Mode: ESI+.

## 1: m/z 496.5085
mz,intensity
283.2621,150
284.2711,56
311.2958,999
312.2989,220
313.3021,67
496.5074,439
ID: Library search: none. Formula candidates: C32H66NO2+ (score 0.81, explains 89%). Top candidate: [M+H]+ of C32H65NO2. If C32H66NO2+: assigned ions: 311.2958 C20H39O2+, 283.2621 C18H35O2+. RT 10.7 min.

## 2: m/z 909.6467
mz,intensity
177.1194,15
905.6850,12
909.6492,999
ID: Ion formula probably C46H94NaO15+. This ion alone may not settle the call. RT 11.0 min.

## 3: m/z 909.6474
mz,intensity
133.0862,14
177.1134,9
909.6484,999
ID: Likely formula C46H94O15 ([M+Na]+, ion C46H94NaO15+). This ion alone may not settle the call. Confidence 0.70. RT 11.0 min.
Fragment ions: 909.6484 = C46H94NaO15+ (precursor) | 177.1134 = C8H17O4+

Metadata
Organism listed for the study: Homo sapiens
Acquired on: maXis
Preparation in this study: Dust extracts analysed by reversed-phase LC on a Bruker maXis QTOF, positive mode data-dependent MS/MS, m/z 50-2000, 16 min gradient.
Material: child mattress dust
Health: no asthma
Title: Mattress Dust
